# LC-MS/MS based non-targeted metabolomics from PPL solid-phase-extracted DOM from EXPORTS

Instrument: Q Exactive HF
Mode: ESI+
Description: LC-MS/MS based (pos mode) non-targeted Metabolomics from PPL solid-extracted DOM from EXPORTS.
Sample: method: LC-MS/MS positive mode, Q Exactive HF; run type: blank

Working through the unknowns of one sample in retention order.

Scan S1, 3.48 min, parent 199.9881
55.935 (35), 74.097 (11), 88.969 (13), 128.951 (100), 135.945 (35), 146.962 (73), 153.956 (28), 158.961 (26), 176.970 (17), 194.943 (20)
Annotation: Likely inorganic or metal-containing ion.

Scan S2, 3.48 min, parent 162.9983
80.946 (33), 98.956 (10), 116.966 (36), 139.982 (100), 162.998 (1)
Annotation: Likely inorganic or metal-containing ion.

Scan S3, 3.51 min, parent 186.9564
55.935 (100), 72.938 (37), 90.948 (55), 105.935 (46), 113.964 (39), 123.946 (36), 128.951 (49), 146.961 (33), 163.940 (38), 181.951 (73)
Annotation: Likely inorganic or metal-containing ion.

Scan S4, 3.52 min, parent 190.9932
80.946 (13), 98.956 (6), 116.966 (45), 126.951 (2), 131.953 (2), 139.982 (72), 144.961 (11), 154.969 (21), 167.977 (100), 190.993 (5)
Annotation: Likely inorganic or metal-containing ion.

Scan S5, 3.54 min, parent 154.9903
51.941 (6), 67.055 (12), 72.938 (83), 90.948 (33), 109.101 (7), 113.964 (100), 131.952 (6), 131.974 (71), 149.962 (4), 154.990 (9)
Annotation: Likely inorganic or metal-containing ion.

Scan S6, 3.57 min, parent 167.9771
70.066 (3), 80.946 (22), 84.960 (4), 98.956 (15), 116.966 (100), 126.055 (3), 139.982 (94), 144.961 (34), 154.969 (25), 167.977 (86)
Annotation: Likely inorganic or metal-containing ion.

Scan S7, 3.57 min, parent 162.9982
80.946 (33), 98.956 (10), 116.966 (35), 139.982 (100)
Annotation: Likely inorganic or metal-containing ion.

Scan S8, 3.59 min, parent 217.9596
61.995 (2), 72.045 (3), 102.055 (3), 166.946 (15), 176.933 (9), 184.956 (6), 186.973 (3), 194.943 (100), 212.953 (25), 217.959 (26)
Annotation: Likely inorganic or metal-containing ion.

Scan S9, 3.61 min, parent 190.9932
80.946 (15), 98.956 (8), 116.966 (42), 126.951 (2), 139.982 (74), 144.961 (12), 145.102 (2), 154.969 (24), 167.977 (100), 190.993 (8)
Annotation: Likely inorganic or metal-containing ion.

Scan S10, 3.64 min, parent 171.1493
55.055 (10, C4H7+ loss of C5H12N2O), 72.045 (93, C3H6NO+ loss of C6H13N), 83.086 (32, C6H11+ loss of C3H8N2O), 89.071 (97, C3H9N2O+ loss of C6H10), 89.940 (16), 107.951 (9), 125.961 (8), 130.967 (14), 148.977 (48), 171.149 (100, precursor)
Annotation: Likely formula C9H18N2O ([M+H]+, ion C9H19N2O+).
Chance of each structure for C9H18N2O [M+H]+: 3-Cyclohexyl-1,1-dimethylurea, CN(C)C(=O)NC1CCCCC1 (50%); something else (50%)

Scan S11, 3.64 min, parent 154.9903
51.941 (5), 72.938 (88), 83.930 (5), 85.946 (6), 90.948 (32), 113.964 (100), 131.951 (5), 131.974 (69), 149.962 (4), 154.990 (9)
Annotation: Likely inorganic or metal-containing ion.

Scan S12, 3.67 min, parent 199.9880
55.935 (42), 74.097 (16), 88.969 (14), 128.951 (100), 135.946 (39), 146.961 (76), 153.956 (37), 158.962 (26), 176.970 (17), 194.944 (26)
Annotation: Likely inorganic or metal-containing ion.

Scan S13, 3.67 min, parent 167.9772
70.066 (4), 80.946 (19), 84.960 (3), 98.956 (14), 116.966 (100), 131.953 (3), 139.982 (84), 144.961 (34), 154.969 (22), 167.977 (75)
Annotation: Likely inorganic or metal-containing ion.

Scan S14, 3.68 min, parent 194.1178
58.066 (23, C3H8N+ loss of C8H8O2), 68.883 (5), 82.934 (7), 135.044 (82, C8H7O2+ loss of C3H9N), 141.970 (25), 170.973 (19), 194.118 (100, precursor)
Annotation: Composition C11H16NO2+; not identified further. This scan alone may not settle the call.
Chance of each structure for C11H17NO3 [M+H-H2O]+: 6-[ethyl(prop-2-ynyl)amino]-6-oxohexanoic acid, C#CCN(CC)C(=O)CCCCC(=O)O (36%); 6-oxo-6-(pent-4-ynylamino)hexanoic acid, C#CCCCNC(=O)CCCCC(=O)O (4%); something else (60%)

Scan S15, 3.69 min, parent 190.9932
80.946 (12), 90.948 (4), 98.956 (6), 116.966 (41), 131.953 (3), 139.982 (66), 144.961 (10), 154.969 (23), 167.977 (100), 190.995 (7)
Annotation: Likely inorganic or metal-containing ion.

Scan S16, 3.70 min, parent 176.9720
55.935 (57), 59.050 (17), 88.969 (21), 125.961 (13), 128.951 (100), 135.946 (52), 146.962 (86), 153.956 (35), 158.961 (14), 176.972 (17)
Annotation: Likely inorganic or metal-containing ion.

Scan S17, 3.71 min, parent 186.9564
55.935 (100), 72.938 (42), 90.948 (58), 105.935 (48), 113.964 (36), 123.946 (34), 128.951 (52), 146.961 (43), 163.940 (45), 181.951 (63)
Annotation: Likely inorganic or metal-containing ion.

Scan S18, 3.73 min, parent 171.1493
55.055 (8, C4H7+ loss of C5H12N2O), 72.045 (89, C3H6NO+ loss of C6H13N), 83.086 (26, C6H11+ loss of C3H8N2O), 89.071 (97, C3H9N2O+ loss of C6H10), 89.940 (12), 107.951 (11), 125.961 (12), 130.967 (12), 148.977 (46), 171.149 (100, precursor)
Annotation: Likely formula C9H18N2O ([M+H]+, ion C9H19N2O+).
Chance of each structure for C9H18N2O [M+H]+: 3-Cyclohexyl-1,1-dimethylurea, CN(C)C(=O)NC1CCCCC1 (50%); something else (50%)

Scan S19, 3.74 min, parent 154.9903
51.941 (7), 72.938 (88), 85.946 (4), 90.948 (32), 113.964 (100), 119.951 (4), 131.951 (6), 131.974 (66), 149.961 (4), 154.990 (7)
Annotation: Likely inorganic or metal-containing ion.

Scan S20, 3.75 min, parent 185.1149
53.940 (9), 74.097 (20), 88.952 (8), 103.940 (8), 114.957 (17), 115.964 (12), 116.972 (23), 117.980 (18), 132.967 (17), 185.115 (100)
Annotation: Likely inorganic or metal-containing ion.

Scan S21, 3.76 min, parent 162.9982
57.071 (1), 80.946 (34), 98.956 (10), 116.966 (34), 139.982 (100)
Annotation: Likely inorganic or metal-containing ion.

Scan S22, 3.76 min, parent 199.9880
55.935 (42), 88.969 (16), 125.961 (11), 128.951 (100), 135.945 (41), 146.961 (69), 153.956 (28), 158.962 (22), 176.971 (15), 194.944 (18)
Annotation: Likely inorganic or metal-containing ion.

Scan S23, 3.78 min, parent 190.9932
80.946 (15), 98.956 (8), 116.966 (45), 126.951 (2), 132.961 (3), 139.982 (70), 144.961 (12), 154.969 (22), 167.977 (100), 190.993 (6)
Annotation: Likely inorganic or metal-containing ion.

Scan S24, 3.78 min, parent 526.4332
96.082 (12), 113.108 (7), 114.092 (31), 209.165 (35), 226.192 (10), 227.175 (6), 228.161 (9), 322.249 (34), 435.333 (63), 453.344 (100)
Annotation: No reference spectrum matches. Formula: undetermined. By mass alone: 114.092 C6H12NO+, 113.108 C6H13N2+, 96.082 C6H10N+.

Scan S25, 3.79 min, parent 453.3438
96.082 (29, C6H10N+), 113.107 (17, C6H13N2+), 114.092 (76, C6H12NO+), 209.165 (70, C12H21N2O+), 226.191 (17, C12H24N3O+), 227.176 (12, C12H23N2O2+), 228.160 (25, C12H22NO3+), 322.249 (58, C18H32N3O2+ loss of C6H13NO2), 435.332 (89), 453.344 (100, precursor)
Annotation: Composition C24H45N4O4+; not identified further. Class: Lactams.

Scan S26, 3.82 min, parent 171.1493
55.055 (10, C4H7+ loss of C5H12N2O), 72.045 (82, C3H6NO+ loss of C6H13N), 83.086 (22, C6H11+ loss of C3H8N2O), 89.072 (100, C3H9N2O+ loss of C6H10), 89.940 (13), 107.951 (11), 125.961 (9), 130.967 (15), 148.977 (45), 171.149 (83, precursor)
Annotation: Likely formula C9H18N2O ([M+H]+, ion C9H19N2O+).
Chance of each structure for C9H18N2O [M+H]+: 3-Cyclohexyl-1,1-dimethylurea, CN(C)C(=O)NC1CCCCC1 (50%); something else (50%)

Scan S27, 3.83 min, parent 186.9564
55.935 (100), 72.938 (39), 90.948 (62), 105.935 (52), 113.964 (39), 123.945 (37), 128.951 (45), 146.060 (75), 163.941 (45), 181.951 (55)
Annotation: Likely inorganic or metal-containing ion.

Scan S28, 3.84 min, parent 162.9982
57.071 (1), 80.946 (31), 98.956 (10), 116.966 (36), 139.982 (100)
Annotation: Likely inorganic or metal-containing ion.

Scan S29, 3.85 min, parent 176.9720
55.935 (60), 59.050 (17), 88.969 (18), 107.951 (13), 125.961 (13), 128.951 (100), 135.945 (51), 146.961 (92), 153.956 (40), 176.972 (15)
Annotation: Likely inorganic or metal-containing ion.

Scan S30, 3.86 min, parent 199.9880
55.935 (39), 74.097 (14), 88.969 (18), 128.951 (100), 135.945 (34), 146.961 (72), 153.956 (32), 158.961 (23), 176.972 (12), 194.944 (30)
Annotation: Likely inorganic or metal-containing ion.
